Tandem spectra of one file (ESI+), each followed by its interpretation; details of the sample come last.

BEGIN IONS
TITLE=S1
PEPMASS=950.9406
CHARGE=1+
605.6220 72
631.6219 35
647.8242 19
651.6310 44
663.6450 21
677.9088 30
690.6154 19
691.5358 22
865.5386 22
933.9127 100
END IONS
Ion formula probably C61H124NO5+. tR 80.1 min.

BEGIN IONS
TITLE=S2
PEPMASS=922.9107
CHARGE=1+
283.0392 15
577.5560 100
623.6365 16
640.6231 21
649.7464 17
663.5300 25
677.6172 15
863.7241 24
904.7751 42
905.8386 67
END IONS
Ion formula probably C59H120NO5+. A better scan would help confirm this. Much of the strong signal is not assigned to this ion. tR 78.1 min.

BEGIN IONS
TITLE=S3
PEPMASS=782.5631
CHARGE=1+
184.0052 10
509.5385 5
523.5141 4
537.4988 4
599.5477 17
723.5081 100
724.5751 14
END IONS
Ion formula probably C42H82NNaO8P+. A better scan would help confirm this. Confidence 0.87. tR 79.1 min.
Peak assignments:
- 537.4988 = C36H66NaO+
- 599.5477 = C37H76O3P+

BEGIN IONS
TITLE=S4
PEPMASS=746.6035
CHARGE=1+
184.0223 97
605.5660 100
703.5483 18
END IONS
Ranked ion formulas (unconfirmed): C42H85NO7P+ (85% of fragment height). Top candidate: [M+H]+ of C42H84NO7P. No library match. tR 79.5 min.

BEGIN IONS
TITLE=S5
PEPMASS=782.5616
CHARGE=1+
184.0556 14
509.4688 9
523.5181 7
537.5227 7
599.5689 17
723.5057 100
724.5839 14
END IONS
Ion formula probably C44H81NO8P+. A better scan would help confirm this. Much of the strong signal is not assigned to this ion. tR 80.1 min.

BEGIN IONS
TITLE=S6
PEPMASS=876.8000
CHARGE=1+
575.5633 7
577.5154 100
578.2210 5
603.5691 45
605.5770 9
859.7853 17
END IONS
Ion formula probably C55H106NO6+. tR 80.2 min.
Peak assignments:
- 577.5154 = C37H69O4+
- 603.5691 = C40H75O3+
- 605.5770 = C40H77O3+

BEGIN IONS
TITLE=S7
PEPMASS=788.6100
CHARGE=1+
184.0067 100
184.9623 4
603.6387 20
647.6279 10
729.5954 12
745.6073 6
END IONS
Ion formula probably C44H87NO8P+. A better scan would help confirm this. tR 79.8 min.

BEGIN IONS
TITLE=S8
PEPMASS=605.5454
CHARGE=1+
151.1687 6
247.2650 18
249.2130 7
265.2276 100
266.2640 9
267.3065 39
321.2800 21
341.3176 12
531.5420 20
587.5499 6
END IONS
Ion formula probably C39H73O4+. A better scan would help confirm this. tR 79.6 min.

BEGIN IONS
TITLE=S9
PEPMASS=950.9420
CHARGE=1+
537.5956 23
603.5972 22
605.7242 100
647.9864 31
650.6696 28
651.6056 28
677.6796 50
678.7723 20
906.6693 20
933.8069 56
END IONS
Ion formula probably C61H124NO5+. A better scan would help confirm this. tR 79.0 min.

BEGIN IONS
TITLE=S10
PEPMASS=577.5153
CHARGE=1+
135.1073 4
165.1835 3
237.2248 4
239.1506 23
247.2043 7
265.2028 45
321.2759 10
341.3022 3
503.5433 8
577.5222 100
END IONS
Ion formula probably C37H69O4+. A better scan would help confirm this. tR 79.3 min.

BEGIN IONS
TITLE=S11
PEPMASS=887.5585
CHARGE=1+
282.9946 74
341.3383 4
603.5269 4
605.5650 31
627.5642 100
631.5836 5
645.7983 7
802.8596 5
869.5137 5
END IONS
A weak lead: PI 38:4, C47H83O13P, [M+H]+. A better scan would help confirm this. Confidence 0.69. tR 78.6 min.
Peak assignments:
- 341.3383 = C22H45O2+

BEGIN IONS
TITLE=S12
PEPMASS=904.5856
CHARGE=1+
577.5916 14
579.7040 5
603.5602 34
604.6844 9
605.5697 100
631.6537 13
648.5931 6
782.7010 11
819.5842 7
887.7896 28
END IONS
Ion formula probably C47H87NO13P+. Confidence 0.58. tR 78.1 min.
Peak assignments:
- 577.5916 = C39H77O2+

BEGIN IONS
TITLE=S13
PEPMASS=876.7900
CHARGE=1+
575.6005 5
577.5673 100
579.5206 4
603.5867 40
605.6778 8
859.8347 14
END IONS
Ion formula probably C55H106NO6+. A better scan would help confirm this. tR 78.5 min.

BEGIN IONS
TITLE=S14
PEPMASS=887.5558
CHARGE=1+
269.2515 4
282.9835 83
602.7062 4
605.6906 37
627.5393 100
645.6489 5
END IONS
A weak lead: PI 38:4, C47H83O13P, [M+H]+. Confidence 0.60. tR 79.7 min.

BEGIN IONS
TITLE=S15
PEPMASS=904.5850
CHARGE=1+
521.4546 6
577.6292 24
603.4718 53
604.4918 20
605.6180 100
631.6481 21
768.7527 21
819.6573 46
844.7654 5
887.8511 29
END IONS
A weak lead: PI 38:4, C47H83O13P, [M+NH4]+. Confidence 0.58. tR 81.3 min.
Peak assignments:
- 521.4546 = C33H61O4+
- 577.6292 = C40H81O+
- 603.4718 = C34H68O6P+
- 604.4918 = C37H66NO5+

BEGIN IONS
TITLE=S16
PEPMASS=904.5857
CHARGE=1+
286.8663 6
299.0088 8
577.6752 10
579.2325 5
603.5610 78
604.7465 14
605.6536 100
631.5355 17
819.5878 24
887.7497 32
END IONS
Ion formula probably C47H87NO13P+. tR 80.2 min.

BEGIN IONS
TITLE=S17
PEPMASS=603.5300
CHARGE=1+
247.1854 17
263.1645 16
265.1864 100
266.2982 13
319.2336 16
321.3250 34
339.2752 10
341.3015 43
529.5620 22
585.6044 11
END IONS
Ion formula probably C39H71O4+. A better scan would help confirm this. tR 78.7 min.

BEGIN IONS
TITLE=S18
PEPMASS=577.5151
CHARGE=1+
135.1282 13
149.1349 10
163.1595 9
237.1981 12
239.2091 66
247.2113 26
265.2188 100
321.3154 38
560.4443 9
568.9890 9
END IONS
Ion formula probably C37H69O4+. tR 78.2 min.

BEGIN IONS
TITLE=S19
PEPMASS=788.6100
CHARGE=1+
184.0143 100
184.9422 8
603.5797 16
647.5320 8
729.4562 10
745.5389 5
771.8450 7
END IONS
A weak lead: PC 36:1, C44H86NO8P, [M+H]+. A better scan would help confirm this. Confidence 0.64. tR 80.9 min.
Peak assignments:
- 184.0143 = C7H7NO3P+
- 603.5797 = C37H80O3P+
- 647.5320 = C37H76O6P+

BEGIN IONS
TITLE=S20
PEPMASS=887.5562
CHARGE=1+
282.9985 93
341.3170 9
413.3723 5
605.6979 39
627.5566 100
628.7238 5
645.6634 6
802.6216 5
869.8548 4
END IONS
A weak lead: PI 38:4, C47H83O13P, [M+H]+. A better scan would help confirm this. Confidence 0.68. tR 80.8 min.
Peak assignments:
- 341.3170 = C25H41+
- 413.3723 = C29H49O+

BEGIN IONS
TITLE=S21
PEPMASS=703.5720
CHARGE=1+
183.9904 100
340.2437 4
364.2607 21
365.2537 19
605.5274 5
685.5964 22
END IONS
Ranked ion formulas (unconfirmed): C39H80N2O6P+ (73% of fragment height). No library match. tR 81.0 min.

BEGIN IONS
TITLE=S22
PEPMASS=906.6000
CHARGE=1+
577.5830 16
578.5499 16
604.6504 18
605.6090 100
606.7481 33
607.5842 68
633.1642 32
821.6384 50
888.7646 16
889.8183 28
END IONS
Ion formula probably C47H87NO13P+. What was isolated is the M+2 isotope of that ion. Confidence 0.52. tR 80.7 min.

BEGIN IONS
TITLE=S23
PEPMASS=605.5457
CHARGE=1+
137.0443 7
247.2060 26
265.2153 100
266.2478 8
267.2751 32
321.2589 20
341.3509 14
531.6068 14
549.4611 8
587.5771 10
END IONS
Ion formula probably C39H73O4+. Confidence 0.61. tR 80.7 min.
Peak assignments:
- 247.2060 = C17H27O+
- 265.2153 = C17H29O2+
- 321.2589 = C24H33+

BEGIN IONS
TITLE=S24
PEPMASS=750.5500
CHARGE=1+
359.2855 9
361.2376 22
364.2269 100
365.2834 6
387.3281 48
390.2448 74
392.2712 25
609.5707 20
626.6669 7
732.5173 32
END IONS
Ranked ion formulas (unconfirmed): C43H76NO9+ (77% of fragment height). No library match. tR 78.8 min.

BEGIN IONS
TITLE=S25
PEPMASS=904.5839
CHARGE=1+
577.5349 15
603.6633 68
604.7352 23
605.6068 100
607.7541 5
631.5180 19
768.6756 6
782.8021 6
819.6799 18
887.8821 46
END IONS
Ion formula probably C47H87NO13P+. tR 79.1 min.

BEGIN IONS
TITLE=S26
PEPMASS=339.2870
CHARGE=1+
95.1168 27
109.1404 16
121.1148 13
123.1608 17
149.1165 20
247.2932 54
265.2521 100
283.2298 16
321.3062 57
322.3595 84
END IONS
Ion formula probably C21H39O3+. Much of the strong signal is not assigned to this ion. tR 78.5 min.

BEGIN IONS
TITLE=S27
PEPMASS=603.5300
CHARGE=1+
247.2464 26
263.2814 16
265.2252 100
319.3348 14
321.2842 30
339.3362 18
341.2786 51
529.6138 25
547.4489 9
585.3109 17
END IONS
Ion formula probably C39H71O4+. A better scan would help confirm this. Much of the strong signal is not assigned to this ion. tR 80.8 min.

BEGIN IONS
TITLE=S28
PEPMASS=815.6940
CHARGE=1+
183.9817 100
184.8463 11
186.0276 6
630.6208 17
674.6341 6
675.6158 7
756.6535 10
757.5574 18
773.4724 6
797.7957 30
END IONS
Ion formula probably C47H96N2O6P+. A better scan would help confirm this. Much of the strong signal is not assigned to this ion. tR 80.3 min.

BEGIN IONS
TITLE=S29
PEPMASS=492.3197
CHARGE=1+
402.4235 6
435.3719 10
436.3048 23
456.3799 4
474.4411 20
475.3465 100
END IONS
Ion formula probably C28H47NO4P+. This ion alone may not settle the call. Much of the strong signal is not assigned to this ion. tR 79.8 min.

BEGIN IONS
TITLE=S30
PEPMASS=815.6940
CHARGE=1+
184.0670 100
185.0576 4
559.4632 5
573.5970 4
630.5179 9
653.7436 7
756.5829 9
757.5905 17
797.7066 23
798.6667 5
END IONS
Ion formula probably C47H96N2O6P+. Much of the strong signal is not assigned to this ion. tR 79.0 min.

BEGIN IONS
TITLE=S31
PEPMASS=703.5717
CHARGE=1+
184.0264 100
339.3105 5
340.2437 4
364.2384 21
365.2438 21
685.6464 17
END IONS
Ranked ion formulas (unconfirmed): C39H80N2O6P+ (69% of fragment height). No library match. tR 80.0 min.

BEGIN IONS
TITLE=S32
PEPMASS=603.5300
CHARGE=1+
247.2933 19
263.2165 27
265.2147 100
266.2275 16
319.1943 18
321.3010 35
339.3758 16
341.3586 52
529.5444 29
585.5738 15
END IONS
Ion formula probably C39H71O4+. A better scan would help confirm this. tR 79.7 min.

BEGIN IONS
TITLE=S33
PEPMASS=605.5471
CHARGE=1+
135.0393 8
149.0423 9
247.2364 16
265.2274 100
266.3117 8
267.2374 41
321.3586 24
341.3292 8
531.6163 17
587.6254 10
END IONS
The ion is C39H73O4+. A better scan would help confirm this. tR 78.6 min.

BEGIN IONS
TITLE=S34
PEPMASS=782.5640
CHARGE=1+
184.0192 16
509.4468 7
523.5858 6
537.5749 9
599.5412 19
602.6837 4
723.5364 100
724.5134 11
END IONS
Likely the lipid PC 34:1 (C42H82NO8P, [M+Na]+). A better scan would help confirm this. Confidence 0.89. tR 81.2 min.
Peak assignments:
- 184.0192 = C5H7NNaO5+
- 599.5412 = C40H71O3+
- 723.5364 = C42H76O7P+ loss of H6NNaO
- 724.5134 = C39H76NNaO7P+ loss of C3H6O

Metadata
Source: Homo sapiens
Instrument: LTQ Orbitrap Velos
Preparation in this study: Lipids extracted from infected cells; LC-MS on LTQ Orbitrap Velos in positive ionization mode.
This injection: method: lipidomics, positive ionization, LTQ Orbitrap Velos; time: 36 h post-infection; material: cells; strain: 2B4; dose: MOI 5; treatment: icSARS-CoV delta ORF6 mutant infection
Study: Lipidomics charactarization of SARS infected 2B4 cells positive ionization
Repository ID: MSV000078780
